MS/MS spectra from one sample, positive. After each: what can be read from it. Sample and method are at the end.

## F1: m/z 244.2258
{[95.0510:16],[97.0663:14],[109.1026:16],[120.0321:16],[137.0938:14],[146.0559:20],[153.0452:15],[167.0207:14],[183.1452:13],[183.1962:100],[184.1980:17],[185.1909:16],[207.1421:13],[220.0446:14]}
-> Best ion formula, uncertain: C14H30NO2+. A better scan would help confirm this. tR 3.1 min.

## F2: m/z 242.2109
{[83.0847:3] <C6H11+ (loss of C8H17NO2)>,[88.0350:1],[109.1000:2] <C8H13+ (loss of C6H15NO2)>,[115.9747:1],[129.9858:1],[148.0466:1],[182.1899:29] <C12H24N+ (loss of C2H4O2)>,[183.1890:5],[185.0126:2],[191.1166:1],[222.1201:4],[242.2104:100] <precursor>}
-> Ion formula C14H28NO2+; adduct and structure open. A better scan would help confirm this. Confidence 0.92. tR 3.1 min.
Possible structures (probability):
N-(11-oxododecyl)acetamide, CC(=O)CCCCCCCCCCNC(C)=O as [M+H]+ 0.06
N-[(10R,11S)-10,11-dihydroxydodecyl]acetamide, CC(=O)NCCCCCCCCCC(O)C(C)O as [M+H-H2O]+ 0.03
2-aminododec-8-en-3-yl acetate, CCCC=CCCCCC(OC(C)=O)C(C)N as [M+H]+ 0.03
other 0.88

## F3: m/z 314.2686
{[95.0515:6],[95.0874:6],[114.1272:100] <C7H16N+>,[115.1295:7],[121.1000:7] <C9H13+ (loss of C9H23NO3)>,[149.0591:5],[173.1273:4],[200.1620:5],[231.1980:4],[235.1611:3],[277.2127:13],[295.2291:4],[312.2604:5],[314.2685:20] <precursor>}
-> Likely formula C18H35NO3 ([M+H]+, ion C18H36NO3+). Confidence 0.84. tR 3.1 min.

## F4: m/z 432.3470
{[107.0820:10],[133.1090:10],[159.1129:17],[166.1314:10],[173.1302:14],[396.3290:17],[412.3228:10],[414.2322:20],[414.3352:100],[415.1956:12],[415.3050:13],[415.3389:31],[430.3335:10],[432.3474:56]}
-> Ion formula C27H46NO3+; adduct and structure open. tR 3.1 min.

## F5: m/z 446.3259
{[82.0609:5],[121.0574:3],[128.0722:6],[161.1315:14] <C12H17+>,[171.1194:3],[177.0897:3],[227.1769:3],[321.1746:3],[410.2989:4],[428.1804:4],[428.3157:100] <C27H42NO3+ (loss of H2O)>,[429.3181:23],[430.3301:9],[446.3293:7] <precursor>}
-> Ion formula C27H44NO4+; adduct and structure open. A better scan would help confirm this. Confidence 0.96. tR 3.0 min.

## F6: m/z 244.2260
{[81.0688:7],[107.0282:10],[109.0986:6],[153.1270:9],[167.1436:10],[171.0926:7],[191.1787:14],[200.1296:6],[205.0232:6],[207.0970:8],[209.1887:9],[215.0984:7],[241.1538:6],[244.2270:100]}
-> Best ion formula, uncertain: C14H30NO2+. tR 3.0 min.

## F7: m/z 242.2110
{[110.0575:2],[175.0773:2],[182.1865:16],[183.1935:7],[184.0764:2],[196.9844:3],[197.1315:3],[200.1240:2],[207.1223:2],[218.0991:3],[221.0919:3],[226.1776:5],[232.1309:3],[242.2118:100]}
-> Best ion formula, uncertain: C14H28NO2+. tR 3.1 min.

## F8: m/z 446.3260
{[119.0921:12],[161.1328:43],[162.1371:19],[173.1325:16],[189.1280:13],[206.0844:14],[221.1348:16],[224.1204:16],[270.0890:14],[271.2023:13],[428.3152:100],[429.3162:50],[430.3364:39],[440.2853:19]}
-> Ion formula C27H44NO4+; adduct and structure open. tR 3.0 min.

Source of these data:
Species: Homo sapiens
Mass spectrometer: maXis
This injection: clinical group: healthy; material: feces; extract: methanol-water (1:1); method: reverse phase C18, ESI positive, maXis II
Title: twin study
Keywords: fecal, NAFLD, twins
